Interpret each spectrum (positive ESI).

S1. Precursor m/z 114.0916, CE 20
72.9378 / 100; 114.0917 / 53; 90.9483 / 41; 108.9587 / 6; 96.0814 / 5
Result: Tentative composition C6H12NO+. Some main peaks are unassigned, so the spectrum may be mixed. The spectrum may be mixed. RT 8.5 min.

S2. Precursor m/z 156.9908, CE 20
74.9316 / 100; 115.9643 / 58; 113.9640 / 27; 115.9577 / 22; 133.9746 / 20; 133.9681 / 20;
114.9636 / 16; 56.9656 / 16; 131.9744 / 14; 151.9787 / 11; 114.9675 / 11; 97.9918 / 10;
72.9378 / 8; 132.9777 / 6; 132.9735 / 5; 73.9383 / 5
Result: Reads as inorganic or metal-containing ion. The spectrum may be mixed. RT 8.3 min.

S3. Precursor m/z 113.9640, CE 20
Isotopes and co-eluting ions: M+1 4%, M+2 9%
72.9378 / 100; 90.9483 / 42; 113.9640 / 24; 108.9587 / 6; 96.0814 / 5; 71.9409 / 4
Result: Probably not a sample metabolite as such: iron adduct ion, FeC2H4NO+. RT 8.3 min.

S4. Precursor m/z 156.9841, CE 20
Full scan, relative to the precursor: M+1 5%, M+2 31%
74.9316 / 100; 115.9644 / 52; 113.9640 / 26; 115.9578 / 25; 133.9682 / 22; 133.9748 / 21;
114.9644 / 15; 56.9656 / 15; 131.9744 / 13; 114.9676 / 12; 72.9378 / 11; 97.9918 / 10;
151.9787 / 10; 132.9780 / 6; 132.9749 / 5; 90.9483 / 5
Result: Reads as inorganic or metal-containing ion. RT 8.5 min.

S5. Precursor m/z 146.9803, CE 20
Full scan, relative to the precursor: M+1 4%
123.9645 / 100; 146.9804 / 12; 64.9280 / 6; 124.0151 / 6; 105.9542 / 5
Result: Reads as inorganic or metal-containing ion. This scan alone may not settle the call. RT 8.4 min.

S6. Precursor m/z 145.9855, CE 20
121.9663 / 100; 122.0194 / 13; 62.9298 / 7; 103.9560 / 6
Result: Reads as inorganic or metal-containing ion. RT 8.3 min.

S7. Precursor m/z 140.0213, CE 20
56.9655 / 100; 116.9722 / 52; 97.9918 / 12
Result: Reads as inorganic or metal-containing ion. RT 8.4 min.

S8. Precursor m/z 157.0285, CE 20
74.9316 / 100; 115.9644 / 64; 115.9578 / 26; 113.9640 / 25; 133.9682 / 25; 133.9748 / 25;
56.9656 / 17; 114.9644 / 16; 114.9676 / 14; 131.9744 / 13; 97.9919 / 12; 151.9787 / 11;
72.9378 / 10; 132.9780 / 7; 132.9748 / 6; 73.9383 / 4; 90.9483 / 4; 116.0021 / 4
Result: Reads as inorganic or metal-containing ion. The spectrum may be mixed. RT 8.3 min.

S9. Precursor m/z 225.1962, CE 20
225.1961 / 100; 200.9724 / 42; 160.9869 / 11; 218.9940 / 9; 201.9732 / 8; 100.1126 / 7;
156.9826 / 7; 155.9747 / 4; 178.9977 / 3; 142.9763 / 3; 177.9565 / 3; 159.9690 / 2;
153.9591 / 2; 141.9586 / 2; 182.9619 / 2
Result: Tentative composition C13H25N2O+. The spectrum may be mixed. RT 8.2 min.

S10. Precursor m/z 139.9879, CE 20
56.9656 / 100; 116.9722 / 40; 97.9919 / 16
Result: Reads as inorganic or metal-containing ion. The spectrum may be mixed. RT 8.4 min.

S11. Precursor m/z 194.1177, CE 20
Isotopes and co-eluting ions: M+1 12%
194.1176 / 100 [C11H16NO2+ precursor]; 135.0442 / 6 [C8H7O2+ loss of C3H9N]; 58.0659 / 3 [C3H8N+ loss of C8H8O2]; 175.1482 / 1; 111.9686 / 1; 169.9906 / 1
Result: Tentatively (4-carboxyphenyl)methyl-trimethylazanium, C[N+](C)(C)Cc1ccc(C(=O)O)cc1 (C11H16NO2, [M]+). RT 8.5 min.
Ranked candidates for C11H16NO2 [M]+: (4-carboxyphenyl)methyl-trimethylazanium, C[N+](C)(C)Cc1ccc(C(=O)O)cc1 0.57; (3-carboxyphenyl)methyl-trimethylazanium, C[N+](C)(C)Cc1cccc(C(=O)O)c1 0.06; something else 0.37

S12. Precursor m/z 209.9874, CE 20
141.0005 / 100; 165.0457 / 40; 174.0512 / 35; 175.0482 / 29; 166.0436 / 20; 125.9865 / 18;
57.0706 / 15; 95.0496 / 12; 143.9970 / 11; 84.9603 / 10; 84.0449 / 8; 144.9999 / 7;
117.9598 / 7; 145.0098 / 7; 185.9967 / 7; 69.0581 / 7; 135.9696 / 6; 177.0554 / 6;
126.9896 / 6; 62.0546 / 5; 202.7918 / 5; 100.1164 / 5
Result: Unknown. The spectrum may be mixed. RT 8.3 min.

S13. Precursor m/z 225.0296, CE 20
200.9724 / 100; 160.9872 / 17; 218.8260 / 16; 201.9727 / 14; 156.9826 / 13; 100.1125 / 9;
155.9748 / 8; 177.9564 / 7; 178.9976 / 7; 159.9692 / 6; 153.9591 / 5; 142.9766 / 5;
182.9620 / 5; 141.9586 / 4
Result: Reads as inorganic or metal-containing ion. The spectrum may be mixed. RT 8.3 min.

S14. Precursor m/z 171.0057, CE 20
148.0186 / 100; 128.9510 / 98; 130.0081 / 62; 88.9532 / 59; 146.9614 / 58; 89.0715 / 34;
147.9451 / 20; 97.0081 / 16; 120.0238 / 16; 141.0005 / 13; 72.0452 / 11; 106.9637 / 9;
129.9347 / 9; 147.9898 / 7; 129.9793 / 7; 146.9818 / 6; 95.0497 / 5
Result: Tentative composition C8H4NaO3+. Another ion of the same compound would help confirm this. Some main peaks are unassigned, so the spectrum may be mixed. The spectrum may be mixed. RT 8.3 min.

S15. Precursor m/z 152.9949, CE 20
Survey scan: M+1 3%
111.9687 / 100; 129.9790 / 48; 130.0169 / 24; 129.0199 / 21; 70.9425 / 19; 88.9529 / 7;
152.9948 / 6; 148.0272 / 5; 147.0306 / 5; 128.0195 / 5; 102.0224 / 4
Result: Reads as inorganic or metal-containing ion. This scan alone may not settle the call. RT 8.3 min.

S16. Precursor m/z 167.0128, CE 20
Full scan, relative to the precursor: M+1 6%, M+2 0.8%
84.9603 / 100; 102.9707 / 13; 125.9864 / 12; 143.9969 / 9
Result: Reads as inorganic or metal-containing ion. RT 8.5 min.

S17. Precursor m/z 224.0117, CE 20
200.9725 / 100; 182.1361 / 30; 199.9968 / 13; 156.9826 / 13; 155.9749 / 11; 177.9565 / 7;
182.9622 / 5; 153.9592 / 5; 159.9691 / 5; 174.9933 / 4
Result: Reads as inorganic or metal-containing ion. The spectrum may be mixed. RT 8.3 min.

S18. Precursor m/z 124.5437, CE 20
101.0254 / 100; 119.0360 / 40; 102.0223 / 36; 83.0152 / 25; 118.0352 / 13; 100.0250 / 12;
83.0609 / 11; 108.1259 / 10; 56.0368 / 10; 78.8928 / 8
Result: Not annotated. The spectrum may be mixed. RT 8.5 min.

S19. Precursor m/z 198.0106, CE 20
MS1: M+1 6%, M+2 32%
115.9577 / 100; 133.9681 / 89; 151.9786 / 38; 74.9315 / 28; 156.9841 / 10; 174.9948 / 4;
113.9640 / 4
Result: Reads as inorganic or metal-containing ion. RT 8.2 min.

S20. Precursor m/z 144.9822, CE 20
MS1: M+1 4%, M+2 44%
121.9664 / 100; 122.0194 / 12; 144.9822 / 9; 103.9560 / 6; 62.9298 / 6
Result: Reads as inorganic or metal-containing ion. RT 8.4 min.

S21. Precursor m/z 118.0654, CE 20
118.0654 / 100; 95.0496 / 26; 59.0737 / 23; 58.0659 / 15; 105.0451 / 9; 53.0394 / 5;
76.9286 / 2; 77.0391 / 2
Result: Composition C8H8N+; not identified further. The spectrum may be mixed. RT 8.3 min.

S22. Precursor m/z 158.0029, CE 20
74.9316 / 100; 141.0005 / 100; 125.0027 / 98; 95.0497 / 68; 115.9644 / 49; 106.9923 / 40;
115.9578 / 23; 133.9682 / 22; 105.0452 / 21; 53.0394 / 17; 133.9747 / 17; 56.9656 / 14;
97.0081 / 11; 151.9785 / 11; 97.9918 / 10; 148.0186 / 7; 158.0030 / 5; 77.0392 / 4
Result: Not annotated. The spectrum may be mixed. RT 8.3 min.

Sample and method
Instrument: Thermo Q Exactive HF hybrid Orbitrap
Study design: Particulate metabolites were measured in surface seawater near the Hawaiian coast during a volcanic eruption. Stations differ in impact from lava-driven upwelling, with one station inside a phytoplankton bloom and another oligotrophic. The study asks how community metabolism differs between them.
Run type: pooled QC
Sample metadata: material: Phytoplankton
Project: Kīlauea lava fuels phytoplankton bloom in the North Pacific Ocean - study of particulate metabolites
